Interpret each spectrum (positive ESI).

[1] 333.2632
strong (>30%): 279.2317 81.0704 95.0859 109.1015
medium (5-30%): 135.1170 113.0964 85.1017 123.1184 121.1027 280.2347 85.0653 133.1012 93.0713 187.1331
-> Ion C18H37O5+, likely [M+H]+ of C18H36O5; structure open. Class: Fatty Acyls. It comes off at 169 s.
Ranked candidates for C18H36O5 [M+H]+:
9,11,12-trihydroxyoctadecanoic acid, CCCCCCC(O)C(O)CC(O)CCCCCCCC(=O)O (0.09)
10,11,12-trihydroxyoctadecanoic acid, CCCCCCC(O)C(O)C(O)CCCCCCCCC(=O)O (0.06)
9,10,12-trihydroxyoctadecanoic acid, CCCCCCC(O)CC(O)C(O)CCCCCCCC(=O)O (0.05)
none of these (0.80)
Peak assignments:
81.0704 = C6H9+
85.0653 = C5H9O+
85.1017 = C6H13+
95.0859 = C7H11+
109.1015 = C8H13+
113.0964 = C7H13O+
133.1012 = C10H13+
135.1170 = C10H15+
187.1331 = C10H19O3+
279.2317 = C18H31O2+ (3 H2O lost)

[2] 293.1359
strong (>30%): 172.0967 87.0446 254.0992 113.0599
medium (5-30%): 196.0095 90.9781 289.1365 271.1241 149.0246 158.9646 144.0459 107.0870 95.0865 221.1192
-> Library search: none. No confident formula. Small ions: 172.0967 C8H14NO3+, 113.0599 C6H9O2+, 87.0446 C4H7O2+. It comes off at 170 s.

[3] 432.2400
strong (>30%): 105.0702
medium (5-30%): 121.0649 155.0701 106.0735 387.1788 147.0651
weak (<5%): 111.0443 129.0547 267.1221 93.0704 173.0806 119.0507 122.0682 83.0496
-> Ion C24H34NO6+, likely [M+NH4]+ of C24H30O6; structure open. A better scan would help confirm this. It comes off at 171 s.
Peak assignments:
105.0702 = C8H9+
111.0443 = C6H7O2+
121.0649 = C8H9O+
129.0547 = C6H9O3+
147.0651 = C6H11O4+
155.0701 = C8H11O3+
267.1221 = C14H19O5+
387.1788 = C22H27O6+ (C2H7N lost)

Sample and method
Organism: Rothia sp.
Mass spectrometer: Q-Exactive
Preparation in this study: Methanol extracts of Rothia isolates analysed by non-targeted LC-MS/MS on a Q-Exactive.
Study design: Non-targeted LC-MS/MS profiling of methanol extracts from two Rothia isolates, with an agar blank, to look at their metabolites including valinomycin. The design compares two isolates.
Strain: isolate 4
Extract: methanol
Study: Rothia Isolates
MassIVE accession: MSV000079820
